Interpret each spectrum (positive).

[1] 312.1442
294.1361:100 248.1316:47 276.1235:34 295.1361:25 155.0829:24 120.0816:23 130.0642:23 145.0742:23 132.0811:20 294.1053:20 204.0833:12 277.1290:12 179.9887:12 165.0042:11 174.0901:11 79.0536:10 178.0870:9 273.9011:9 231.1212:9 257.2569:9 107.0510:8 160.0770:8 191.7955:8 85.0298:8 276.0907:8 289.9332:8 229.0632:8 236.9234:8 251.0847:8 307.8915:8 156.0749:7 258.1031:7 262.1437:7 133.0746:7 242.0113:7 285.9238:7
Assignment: Ion formula probably C15H22NO6+. Confidence 0.86. tR 0.9 min.
Peaks: m/z 79.0536 C6H7+; m/z 85.0298 C4H5O2+; m/z 120.0816 C8H10N+; m/z 132.0811 C9H10N+; m/z 160.0770 C10H10NO+; m/z 178.0870 C10H12NO2+; m/z 276.1235 C15H18NO4+ (2 H2O lost); m/z 294.1361 C15H20NO5+ (H2O lost)

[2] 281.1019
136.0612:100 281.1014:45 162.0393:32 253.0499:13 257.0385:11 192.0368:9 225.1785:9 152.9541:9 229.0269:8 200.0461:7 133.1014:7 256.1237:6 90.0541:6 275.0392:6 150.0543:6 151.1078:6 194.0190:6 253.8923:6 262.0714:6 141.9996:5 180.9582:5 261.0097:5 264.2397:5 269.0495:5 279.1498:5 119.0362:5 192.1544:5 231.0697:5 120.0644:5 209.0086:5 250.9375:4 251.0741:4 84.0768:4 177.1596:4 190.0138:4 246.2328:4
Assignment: Likely formula C10H12N6O4 ([M+H]+, ion C10H13N6O4+). A better scan would help confirm this. Confidence 0.80. tR 1.0 min.
Peaks: m/z 119.0362 C5H3N4+; m/z 281.1014 precursor

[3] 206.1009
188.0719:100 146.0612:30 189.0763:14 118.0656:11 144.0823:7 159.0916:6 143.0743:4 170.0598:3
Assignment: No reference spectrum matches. No formula scored well. Low-mass fragments fit 144.0823 C10H10N+, 118.0656 C8H8N+. tR 1.0 min.

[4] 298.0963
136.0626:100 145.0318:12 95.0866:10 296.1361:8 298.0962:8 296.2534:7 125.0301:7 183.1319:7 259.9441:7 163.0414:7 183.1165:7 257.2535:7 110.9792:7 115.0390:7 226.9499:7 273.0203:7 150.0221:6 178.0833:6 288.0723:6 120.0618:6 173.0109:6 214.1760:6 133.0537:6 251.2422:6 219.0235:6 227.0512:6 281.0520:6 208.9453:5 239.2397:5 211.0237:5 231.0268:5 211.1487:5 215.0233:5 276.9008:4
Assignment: Tentatively 5'-methylthioadenosine, CSCC1OC(n2cnc3c(N)ncnc32)C(O)C1O (C11H15N5O3S, [M+H]+). Likely class: 5'-deoxyribonucleosides. Confidence 0.56. tR 1.0 min.
Possible structures for C11H15N5O3S [M+H]+ (probability): 5'-methylthioadenosine, CSCC1OC(n2cnc3c(N)ncnc32)C(O)C1O, p=0.56; CSC1C(O)C(CO)OC1n1cnc2c(N)ncnc21, p=0.14; CC1(n2cnc3c(N)ncnc32)OC(CO)C(O)C1S, p=0.06; something else, p=0.24
Peaks: m/z 95.0866 C7H11+; m/z 115.0390 C5H7O3+; m/z 136.0626 C5H6N5+; m/z 145.0318 C6H9O2S+; m/z 150.0221 C4H8NO3S+; m/z 215.0233 C6H7N4O3S+ (C5H9N lost); m/z 219.0235 C10H7N2O2S+ (CH9N3O lost); m/z 227.0512 C9H11N2O3S+ (C2H5N3 lost); m/z 298.0962 precursor

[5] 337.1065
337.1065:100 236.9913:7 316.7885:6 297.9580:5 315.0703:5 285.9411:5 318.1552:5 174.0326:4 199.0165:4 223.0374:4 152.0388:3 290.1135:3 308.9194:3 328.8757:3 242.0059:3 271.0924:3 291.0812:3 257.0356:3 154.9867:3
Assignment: Ion formula probably C18H18NaO5+. This ion alone may not settle the call. tR 1.3 min.

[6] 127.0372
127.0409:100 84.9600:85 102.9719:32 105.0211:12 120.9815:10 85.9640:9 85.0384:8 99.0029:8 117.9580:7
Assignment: Reads as inorganic or metal-containing ion. Confidence 0.80. tR 1.3 min.

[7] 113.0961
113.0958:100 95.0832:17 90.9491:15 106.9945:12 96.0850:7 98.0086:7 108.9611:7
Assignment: Ion formula probably C7H13O+. The call may need more than this one scan. tR 1.4 min.

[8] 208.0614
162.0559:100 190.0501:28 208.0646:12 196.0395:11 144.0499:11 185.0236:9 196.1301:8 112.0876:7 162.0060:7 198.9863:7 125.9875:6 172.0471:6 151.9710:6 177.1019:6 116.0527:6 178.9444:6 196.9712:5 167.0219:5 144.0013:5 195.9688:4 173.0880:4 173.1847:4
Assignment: Likely calcium adduct ion: CaC6H16O5+. Confidence 0.80. tR 1.6 min.

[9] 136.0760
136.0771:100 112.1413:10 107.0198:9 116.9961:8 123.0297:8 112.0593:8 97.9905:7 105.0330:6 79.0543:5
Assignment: Ion formula probably C8H10NO+. tR 1.7 min.

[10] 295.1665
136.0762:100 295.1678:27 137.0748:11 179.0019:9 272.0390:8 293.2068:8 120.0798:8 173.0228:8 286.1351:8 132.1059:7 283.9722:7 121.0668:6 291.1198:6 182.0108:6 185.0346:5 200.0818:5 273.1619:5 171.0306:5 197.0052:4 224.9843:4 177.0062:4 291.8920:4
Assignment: Likely formula C15H22N2O4 ([M+H]+, ion C15H23N2O4+). Likely class: Carboxylic acids and derivatives. Confidence 0.86. tR 1.9 min.
Peaks: m/z 136.0762 C8H10NO+; m/z 295.1678 precursor

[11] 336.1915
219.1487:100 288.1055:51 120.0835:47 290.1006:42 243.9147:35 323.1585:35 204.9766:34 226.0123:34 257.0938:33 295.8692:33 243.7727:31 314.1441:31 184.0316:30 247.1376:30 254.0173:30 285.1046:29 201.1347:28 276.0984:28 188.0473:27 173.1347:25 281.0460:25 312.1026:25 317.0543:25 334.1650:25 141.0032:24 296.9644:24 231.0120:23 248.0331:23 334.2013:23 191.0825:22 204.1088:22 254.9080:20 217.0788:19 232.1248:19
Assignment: Ion formula probably C17H26N3O4+. A better scan would help confirm this. Some main peaks are unassigned, so the spectrum may be mixed. tR 1.9 min.

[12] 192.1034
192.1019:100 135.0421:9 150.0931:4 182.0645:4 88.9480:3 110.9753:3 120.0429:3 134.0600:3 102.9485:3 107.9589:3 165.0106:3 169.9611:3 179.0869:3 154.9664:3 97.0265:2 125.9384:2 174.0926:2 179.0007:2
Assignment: Ion formula probably C11H14NO2+. A better scan would help confirm this. tR 2.1 min.

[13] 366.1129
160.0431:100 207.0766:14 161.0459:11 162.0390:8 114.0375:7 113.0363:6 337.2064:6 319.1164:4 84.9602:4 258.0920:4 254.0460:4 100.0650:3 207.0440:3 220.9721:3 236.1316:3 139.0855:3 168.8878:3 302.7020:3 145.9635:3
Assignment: Likely formula C16H19N3O5S ([M+H]+, ion C16H20N3O5S+). Confidence 0.84. tR 2.2 min.
Possible structures for C16H19N3O5S [M+H]+ (probability): Amoxicillin, CC1(C)SC2C(NC(=O)C(N)c3ccc(O)cc3)C(=O)N2C1C(=O)O, p=0.07; amoxicillin diketopiperazine, CC1(C)SC(C2NC(=O)C(c3ccc(O)cc3)NC2=O)NC1C(=O)O, p=0.03; something else, p=0.90
Peaks: m/z 113.0363 C4H5N2O2+; m/z 114.0375 C5H8NS+; m/z 160.0431 C6H10NO2S+; m/z 162.0390 C9H8NS+; m/z 207.0766 C10H11N2O3+

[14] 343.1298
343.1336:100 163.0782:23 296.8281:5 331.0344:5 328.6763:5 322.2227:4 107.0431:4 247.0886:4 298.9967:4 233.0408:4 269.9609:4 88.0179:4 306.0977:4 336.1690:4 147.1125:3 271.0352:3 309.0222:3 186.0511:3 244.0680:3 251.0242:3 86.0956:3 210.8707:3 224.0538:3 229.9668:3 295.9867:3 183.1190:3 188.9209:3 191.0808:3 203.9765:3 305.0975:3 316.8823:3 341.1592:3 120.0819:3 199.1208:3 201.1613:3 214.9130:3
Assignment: Ion formula probably C18H19N2O5+. A better scan would help confirm this. tR 2.3 min.

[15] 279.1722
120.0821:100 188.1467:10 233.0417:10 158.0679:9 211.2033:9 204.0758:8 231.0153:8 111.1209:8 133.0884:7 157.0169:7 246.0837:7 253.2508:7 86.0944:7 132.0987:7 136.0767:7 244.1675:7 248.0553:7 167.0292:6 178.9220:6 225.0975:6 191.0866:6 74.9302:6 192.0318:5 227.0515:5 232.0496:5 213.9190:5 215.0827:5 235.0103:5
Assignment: Likely formula C15H22N2O3 ([M+H]+, ion C15H23N2O3+). Likely class: Carboxylic acids and derivatives. Confidence 0.80. tR 2.3 min.
Peaks: m/z 120.0821 C8H10N+; m/z 136.0767 C8H10NO+

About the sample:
Source: Homo sapiens
Acquired on: impact
Sample metadata: material: feces; clinical group: healthy; method: C18 reverse phase, ESI positive, Maxis Impact HD; extract: ethanol-water (9:1); time: day 2
Study: Malawi Legume Study
MassIVE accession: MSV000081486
